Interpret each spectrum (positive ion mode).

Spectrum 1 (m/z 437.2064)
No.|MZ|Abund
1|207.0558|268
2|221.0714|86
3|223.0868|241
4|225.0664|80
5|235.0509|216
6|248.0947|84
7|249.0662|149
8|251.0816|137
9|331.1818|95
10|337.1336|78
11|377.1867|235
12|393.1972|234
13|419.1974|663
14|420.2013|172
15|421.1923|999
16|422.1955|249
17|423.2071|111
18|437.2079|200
Best ion formula, uncertain: C25H29N2O5+. Eluted at 24.4 min.
Annotated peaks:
- 437.2079 = C25H29N2O5+ precursor
- 419.1974 = C25H27N2O4+
- 377.1867 = C23H25N2O3+
- 337.1336 = C23H17N2O+
- 331.1818 = C22H23N2O+
- 251.0816 = C15H11N2O2+
- 249.0662 = C15H9N2O2+
- 225.0664 = C13H9N2O2+
- 223.0868 = C14H11N2O+
- 221.0714 = C14H9N2O+
- 207.0558 = C13H7N2O+

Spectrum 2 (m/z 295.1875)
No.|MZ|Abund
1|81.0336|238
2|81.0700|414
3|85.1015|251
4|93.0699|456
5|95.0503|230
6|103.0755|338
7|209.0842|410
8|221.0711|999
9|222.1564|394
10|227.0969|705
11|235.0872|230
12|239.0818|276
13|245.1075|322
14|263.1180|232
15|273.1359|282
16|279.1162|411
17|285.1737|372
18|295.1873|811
Fragments with one fitting formula: 103.0755 C5H11O2+, 93.0699 C7H9+, 85.1015 C6H13+, 81.0700 C6H9+, 81.0336 C5H5O+. Eluted at 24.6 min.

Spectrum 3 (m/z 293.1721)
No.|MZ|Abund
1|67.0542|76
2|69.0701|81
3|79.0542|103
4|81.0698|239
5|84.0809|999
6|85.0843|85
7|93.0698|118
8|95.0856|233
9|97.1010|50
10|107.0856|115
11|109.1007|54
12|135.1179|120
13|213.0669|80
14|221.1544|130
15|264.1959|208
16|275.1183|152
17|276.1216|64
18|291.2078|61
Fragments with one fitting formula: 107.0856 C8H11+, 97.1010 C7H13+, 95.0856 C7H11+, 93.0698 C7H9+, 84.0809 C5H10N+, 81.0698 C6H9+, 79.0542 C6H7+, 69.0701 C5H9+, 67.0542 C5H7+. Often a marker: 84.0809 (lysine or pipecolate immonium); isomers are possible. Eluted at 24.0 min.

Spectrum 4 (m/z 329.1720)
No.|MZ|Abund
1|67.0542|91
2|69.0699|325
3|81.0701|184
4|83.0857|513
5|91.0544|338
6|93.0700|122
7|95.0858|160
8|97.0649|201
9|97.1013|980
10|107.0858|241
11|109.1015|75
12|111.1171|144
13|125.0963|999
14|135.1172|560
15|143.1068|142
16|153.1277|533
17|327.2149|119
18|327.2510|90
Fragments with one fitting formula: 153.1277 C10H17O+, 143.1068 C8H15O2+, 135.1172 C10H15+, 125.0963 C8H13O+, 111.1171 C8H15+, 109.1015 C8H13+, 107.0858 C8H11+, 97.1013 C7H13+, 97.0649 C6H9O+, 95.0858 C7H11+, 93.0700 C7H9+, 91.0544 C7H7+, 83.0857 C6H11+, 81.0701 C6H9+, 69.0699 C5H9+, 67.0542 C5H7+. Often a marker: 91.0544 (benzyl or tropylium); isomers are possible. Tentative formulas, best first: C13H30O7P+ 0.17; C18H26NaO4+ 0.13. Eluted at 24.1 min.

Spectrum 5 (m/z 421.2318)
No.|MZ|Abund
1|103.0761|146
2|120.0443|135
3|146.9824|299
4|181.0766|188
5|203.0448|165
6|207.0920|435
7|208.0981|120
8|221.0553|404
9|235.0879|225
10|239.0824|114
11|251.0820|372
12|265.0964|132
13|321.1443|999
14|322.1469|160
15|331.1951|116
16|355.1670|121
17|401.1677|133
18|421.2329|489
Tentatively Tri(butoxyethyl)phosphate, CCCCOCCOP(=O)(OCCOCCCC)OCCOCCCC (C18H39O7P, [M+Na]+). Likely class: Organic phosphoric acids and derivatives. Eluted at 24.5 min.
Annotated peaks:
- 421.2329 = C18H39NaO7P+ precursor
- 321.1443 = C12H27NaO6P+
- 221.0553 = C6H15NaO5P+
- 203.0448 = C6H13NaO4P+
- 146.9824 = C2H5NaO4P+
- 103.0761 = C5H11O2+
Chance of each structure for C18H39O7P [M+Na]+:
- 0.63 Tri(butoxyethyl)phosphate, CCCCOCCOP(=O)(OCCOCCCC)OCCOCCCC
- 0.37 something else

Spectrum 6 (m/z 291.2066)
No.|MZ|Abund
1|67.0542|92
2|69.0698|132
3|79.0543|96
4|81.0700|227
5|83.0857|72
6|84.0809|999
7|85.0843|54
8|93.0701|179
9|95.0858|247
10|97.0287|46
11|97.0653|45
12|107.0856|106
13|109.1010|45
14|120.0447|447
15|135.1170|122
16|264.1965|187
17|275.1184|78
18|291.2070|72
Mass differences fit HCN to 264.1965. Tentative formulas, best first: C17H27N2O2+ 0.54. The first would be C17H26N2O2 as [M+H]+. Under C17H27N2O2+: main product ions: 264.1965 C16H26NO2+, 135.1170 C10H15+, 120.0447 C7H6NO+, 109.1010 C8H13+, 107.0856 C8H11+, 97.0653 C6H9O+, 97.0287 C5H5O2+, 95.0858 C7H11+, 93.0701 C7H9+, 84.0809 C5H10N+, 83.0857 C6H11+, 81.0700 C6H9+, 79.0543 C6H7+, 69.0698 C5H9+, 67.0542 C5H7+. Eluted at 24.0 min.

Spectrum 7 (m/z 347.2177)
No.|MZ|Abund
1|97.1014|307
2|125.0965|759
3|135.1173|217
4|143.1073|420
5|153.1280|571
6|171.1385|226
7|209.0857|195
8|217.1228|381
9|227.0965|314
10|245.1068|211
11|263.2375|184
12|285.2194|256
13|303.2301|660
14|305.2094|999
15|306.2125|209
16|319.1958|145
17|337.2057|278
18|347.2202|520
Best ion formula, uncertain: C16H31N2O6+. Eluted at 24.2 min.

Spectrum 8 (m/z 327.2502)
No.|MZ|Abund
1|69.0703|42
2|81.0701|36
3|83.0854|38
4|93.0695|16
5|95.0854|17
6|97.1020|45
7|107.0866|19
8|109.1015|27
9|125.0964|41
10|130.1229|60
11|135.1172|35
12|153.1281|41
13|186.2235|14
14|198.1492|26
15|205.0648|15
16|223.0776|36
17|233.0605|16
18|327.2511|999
Fragments with one fitting formula: 125.0964 C8H13O+, 109.1015 C8H13+, 97.1020 C7H13+, 95.0854 C7H11+, 93.0695 C7H9+, 83.0854 C6H11+, 81.0701 C6H9+, 69.0703 C5H9+. Eluted at 24.0 min.

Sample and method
Species: Pseudomonas aurantiaca
MS platform: maXis
Preparation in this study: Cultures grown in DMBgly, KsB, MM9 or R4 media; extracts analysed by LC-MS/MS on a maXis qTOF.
Medium: KsB
Strain: PB-St2
Study: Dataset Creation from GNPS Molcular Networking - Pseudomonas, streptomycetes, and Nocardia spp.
